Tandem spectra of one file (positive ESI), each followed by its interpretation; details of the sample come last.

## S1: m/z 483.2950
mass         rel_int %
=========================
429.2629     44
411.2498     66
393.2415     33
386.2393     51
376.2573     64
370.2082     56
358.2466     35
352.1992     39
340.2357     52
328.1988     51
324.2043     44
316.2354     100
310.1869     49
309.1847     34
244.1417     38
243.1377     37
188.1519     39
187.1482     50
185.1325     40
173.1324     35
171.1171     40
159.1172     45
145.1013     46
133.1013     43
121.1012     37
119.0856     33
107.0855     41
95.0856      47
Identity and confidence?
Ion formula probably C26H43O8+. This ion alone may not settle the call. (p = 0.68). Elutes at 232 s.
Peak assignments: 429.2629 = C26H37O5+ (loss of 3 H2O) | 393.2415 = C26H33O3+ (loss of H10O5) | 243.1377 = C16H19O2+ | 187.1482 = C14H19+ | 185.1325 = C14H17+ | 173.1324 = C13H17+ | 171.1171 = C13H15+ | 159.1172 = C12H15+ | 145.1013 = C11H13+ | 133.1013 = C10H13+ | 121.1012 = C9H13+ | 119.0856 = C9H11+ | 107.0855 = C8H11+ | 95.0856 = C7H11+

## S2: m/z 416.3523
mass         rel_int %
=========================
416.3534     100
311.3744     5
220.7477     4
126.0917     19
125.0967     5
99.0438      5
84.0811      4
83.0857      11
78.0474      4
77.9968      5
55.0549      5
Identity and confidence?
Ion formula probably C27H46NO2+. (p = 0.83). Elutes at 232 s.
Peak assignments: 416.3534 = precursor | 126.0917 = C7H12NO+ | 125.0967 = C8H13O+ | 99.0438 = C5H7O2+ | 84.0811 = C5H10N+ | 83.0857 = C6H11+ | 77.9968 = C4NO+ | 55.0549 = C4H7+
Ranked candidates for C27H45NO2 [M+H]+: 0.10 4-[[3-methyl-3-(4-nonylphenoxy)pentyl]amino]hex-1-en-3-one, C=CC(=O)C(CC)NCCC(C)(CC)Oc1ccc(CCCCCCCCC)cc1 | 0.04 CCCCCc1ccc(OC(=O)NCC2(C)CCCC(C)(C)C2)c(CCCCC)c1 | 0.86 something else

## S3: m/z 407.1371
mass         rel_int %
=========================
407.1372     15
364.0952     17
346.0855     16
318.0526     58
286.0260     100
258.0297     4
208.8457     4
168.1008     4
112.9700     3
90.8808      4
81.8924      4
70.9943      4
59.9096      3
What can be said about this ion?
Likely Amlodipine metabolite M9, CCOC(=O)c1c(COCCN)nc(C)c(C(=O)OC)c1-c1ccccc1Cl (C20H23ClN2O5, [M+H]+). Elutes at 237 s.

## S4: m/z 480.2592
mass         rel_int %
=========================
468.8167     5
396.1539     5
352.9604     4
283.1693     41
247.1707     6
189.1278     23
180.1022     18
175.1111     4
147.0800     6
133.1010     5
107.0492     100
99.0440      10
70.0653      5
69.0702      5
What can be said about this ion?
Tentatively OCC1OC(OC(CCCCc2ccc(O)cc2)CCc2ccc(O)cc2)C(O)C(O)C1O or a related isomer (C25H34O8, [M+NH4]+). Likely class: Diarylheptanoids. (p = 0.67). Elutes at 238 s.
Peak assignments: 283.1693 = C19H23O2+ (loss of C6H15NO6) | 247.1707 = C16H23O2+ | 189.1278 = C13H17O+ | 180.1022 = C10H14NO2+ | 175.1111 = C12H15O+ | 147.0800 = C10H11O+ | 133.1010 = C10H13+ | 107.0492 = C7H7O+ | 99.0440 = C5H7O2+ | 69.0702 = C5H9+
Ranked candidates for C25H34O8 [M+NH4]+: 0.67 OCC1OC(OC(CCCCc2ccc(O)cc2)CCc2ccc(O)cc2)C(O)C(O)C1O | 0.03 OCC1OC(Oc2ccc(CCCCC(O)CCc3ccc(O)cc3)cc2)C(O)C(O)C1O | 0.30 something else

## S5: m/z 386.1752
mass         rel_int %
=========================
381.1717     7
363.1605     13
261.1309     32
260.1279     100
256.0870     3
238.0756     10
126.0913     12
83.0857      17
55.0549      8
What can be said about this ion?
Fragments with one fitting formula: 83.0857 C6H11+, 55.0549 C4H7+. Elutes at 247 s.

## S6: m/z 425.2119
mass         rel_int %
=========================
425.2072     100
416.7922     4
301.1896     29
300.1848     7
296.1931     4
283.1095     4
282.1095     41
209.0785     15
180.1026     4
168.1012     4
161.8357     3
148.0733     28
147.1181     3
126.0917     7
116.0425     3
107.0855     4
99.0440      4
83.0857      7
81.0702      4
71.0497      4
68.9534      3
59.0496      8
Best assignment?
Fragments with one fitting formula: 126.0917 C7H12NO+, 107.0855 C8H11+, 83.0857 C6H11+, 81.0702 C6H9+, 71.0497 C4H7O+, 59.0496 C3H7O+. Elutes at 247 s.

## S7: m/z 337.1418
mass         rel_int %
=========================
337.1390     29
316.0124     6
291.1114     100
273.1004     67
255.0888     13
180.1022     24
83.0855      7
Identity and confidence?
Ion formula C19H22NaO4+; adduct and structure open. This ion alone may not settle the call. Some main peaks are unassigned, so the spectrum may be mixed. Elutes at 249 s.

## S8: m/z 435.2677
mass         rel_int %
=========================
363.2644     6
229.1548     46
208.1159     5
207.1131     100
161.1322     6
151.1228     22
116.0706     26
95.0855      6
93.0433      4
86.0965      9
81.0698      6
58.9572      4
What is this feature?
Fragments with one fitting formula: 161.1322 C12H17+, 151.1228 C9H15N2+, 116.0706 C5H10NO2+, 95.0855 C7H11+, 86.0965 C5H12N+, 81.0698 C6H9+. Tentative formulas, best first: C24H39N2O3S+ (score 0.27, explains 91%). Elutes at 254 s.

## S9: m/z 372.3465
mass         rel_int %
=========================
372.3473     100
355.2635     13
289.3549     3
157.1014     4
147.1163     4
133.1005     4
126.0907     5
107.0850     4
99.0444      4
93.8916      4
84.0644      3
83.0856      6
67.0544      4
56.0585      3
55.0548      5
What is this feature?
Fragments with one fitting formula: 157.1014 C12H13+, 147.1163 C11H15+, 133.1005 C10H13+, 107.0850 C8H11+, 99.0444 C5H7O2+, 83.0856 C6H11+, 67.0544 C5H7+, 55.0548 C4H7+. Elutes at 254 s.

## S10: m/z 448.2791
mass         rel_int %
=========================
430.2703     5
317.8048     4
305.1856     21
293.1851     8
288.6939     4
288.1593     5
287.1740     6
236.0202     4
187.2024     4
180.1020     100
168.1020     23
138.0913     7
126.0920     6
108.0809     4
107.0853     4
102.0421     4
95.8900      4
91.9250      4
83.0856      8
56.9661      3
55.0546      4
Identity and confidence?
Ion formula probably C24H38N3O5+. (p = 0.61). Elutes at 254 s.
Peak assignments: 430.2703 = C24H36N3O4+ (loss of H2O) | 305.1856 = C17H25N2O3+ (loss of C7H13NO2) | 293.1851 = C16H25N2O3+ (loss of C8H13NO2) | 288.1593 = C17H22NO3+ (loss of C7H16N2O2) | 287.1740 = C17H23N2O2+ (loss of C7H15NO3) | 180.1020 = C10H14NO2+ | 168.1020 = C9H14NO2+ | 138.0913 = C8H12NO+ | 126.0920 = C7H12NO+ | 83.0856 = C6H11+ | 55.0546 = C4H7+

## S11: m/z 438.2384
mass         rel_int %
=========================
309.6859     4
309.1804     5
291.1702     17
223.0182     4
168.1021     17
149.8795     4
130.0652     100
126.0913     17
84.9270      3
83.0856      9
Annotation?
C25H32N3O4+; most likely C25H31N3O4 as [M+H]+. No structure assigned. (p = 0.73). Elutes at 255 s.
Peak assignments: 309.1804 = C16H25N2O4+ (loss of C9H7N) | 291.1702 = C16H23N2O3+ (loss of C9H9NO) | 168.1021 = C9H14NO2+ | 130.0652 = C9H8N+ | 126.0913 = C7H12NO+ | 83.0856 = C6H11+

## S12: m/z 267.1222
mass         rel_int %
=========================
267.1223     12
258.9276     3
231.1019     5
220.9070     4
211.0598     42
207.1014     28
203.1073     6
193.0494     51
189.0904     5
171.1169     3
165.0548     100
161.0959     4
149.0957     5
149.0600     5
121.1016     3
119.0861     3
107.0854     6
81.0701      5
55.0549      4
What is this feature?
C14H19O5+; most likely C14H18O5 as [M+H]+. No structure assigned. (p = 0.82). Elutes at 255 s.
Peak assignments: 267.1223 = precursor | 231.1019 = C14H15O3+ (loss of 2 H2O) | 211.0598 = C10H11O5+ (loss of C4H8) | 207.1014 = C12H15O3+ (loss of C2H4O2) | 203.1073 = C13H15O2+ (loss of CH2O2 + H2O) | 193.0494 = C10H9O4+ (loss of C4H10O) | 189.0904 = C12H13O2+ (loss of C2H6O3) | 165.0548 = C9H9O3+ (loss of C5H10O2) | 149.0957 = C10H13O+ (loss of C4H6O4) | 149.0600 = C9H9O2+ (loss of C5H10O3) | 107.0854 = C8H11+ (loss of C6H8O5) | 81.0701 = C6H9+ (loss of C8H10O5) | 55.0549 = C4H7+

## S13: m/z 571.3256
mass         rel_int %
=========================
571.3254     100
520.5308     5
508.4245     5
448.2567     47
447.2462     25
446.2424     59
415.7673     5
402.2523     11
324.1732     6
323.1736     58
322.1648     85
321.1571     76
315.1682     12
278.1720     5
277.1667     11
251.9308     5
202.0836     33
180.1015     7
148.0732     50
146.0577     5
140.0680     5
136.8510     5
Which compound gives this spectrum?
Ion formula probably C32H44N4NaO4+. (p = 0.66). Elutes at 259 s.
Peak assignments: 571.3254 = precursor | 315.1682 = C16H24N2NaO3+ | 202.0836 = C10H13NNaO2+ | 180.1015 = C10H14NO2+ | 148.0732 = C7H11NNaO+ | 146.0577 = C7H9NNaO+ | 140.0680 = C5H11NNaO2+

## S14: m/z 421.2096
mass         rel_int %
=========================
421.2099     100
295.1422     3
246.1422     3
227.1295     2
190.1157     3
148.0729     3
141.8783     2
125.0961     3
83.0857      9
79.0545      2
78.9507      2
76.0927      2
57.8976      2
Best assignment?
Ion formula probably C23H30N2NaO4+. (p = 0.55). Elutes at 259 s.
Peak assignments: 421.2099 = precursor | 295.1422 = C16H20N2NaO2+ (loss of C7H10O2) | 227.1295 = C15H17NO+• | 148.0729 = C7H11NNaO+ | 125.0961 = C8H13O+ | 83.0857 = C6H11+ | 79.0545 = C6H7+

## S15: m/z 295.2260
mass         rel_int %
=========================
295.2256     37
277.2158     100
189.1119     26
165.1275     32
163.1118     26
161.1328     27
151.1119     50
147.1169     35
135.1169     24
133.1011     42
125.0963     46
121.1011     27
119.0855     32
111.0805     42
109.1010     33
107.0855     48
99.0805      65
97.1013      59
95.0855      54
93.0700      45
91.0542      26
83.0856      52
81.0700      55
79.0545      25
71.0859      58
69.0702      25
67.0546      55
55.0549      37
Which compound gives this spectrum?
C18H31O3+; most likely C18H30O3 as [M+H]+. No structure assigned. Likely class: Fatty Acyls. (p = 0.96). Elutes at 263 s.
Peak assignments: 295.2256 = precursor | 277.2158 = C18H29O2+ (loss of H2O) | 165.1275 = C11H17O+ (loss of C7H14O2) | 163.1118 = C11H15O+ (loss of C7H16O2) | 161.1328 = C12H17+ (loss of C6H14O3) | 151.1119 = C10H15O+ (loss of C8H16O2) | 147.1169 = C11H15+ (loss of C7H16O3) | 135.1169 = C10H15+ (loss of C8H16O3) | 133.1011 = C10H13+ (loss of C8H18O3) | 125.0963 = C8H13O+ (loss of C10H18O2) | 121.1011 = C9H13+ (loss of C9H18O3) | 119.0855 = C9H11+ (loss of C9H20O3) | 111.0805 = C7H11O+ (loss of C11H20O2) | 109.1010 = C8H13+ (loss of C10H18O3) | 107.0855 = C8H11+ (loss of C10H20O3) | 99.0805 = C6H11O+ (loss of C12H20O2) | 97.1013 = C7H13+ (loss of C11H18O3) | 95.0855 = C7H11+ | 93.0700 = C7H9+ | 91.0542 = C7H7+ | 83.0856 = C6H11+ | 81.0700 = C6H9+ | 79.0545 = C6H7+ | 71.0859 = C5H11+ | 69.0702 = C5H9+ | 67.0546 = C5H7+ | 55.0549 = C4H7+

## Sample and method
Organism or sample type: Homo sapiens
MS platform: Q Exactive
Study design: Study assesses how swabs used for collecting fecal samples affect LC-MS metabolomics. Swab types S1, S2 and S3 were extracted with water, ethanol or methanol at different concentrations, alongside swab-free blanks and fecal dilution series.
Material: feces
Dilution factor: DF10
Dose: 20 mg feces
Method: C18 RP-UHPLC Q Exactive positive
Data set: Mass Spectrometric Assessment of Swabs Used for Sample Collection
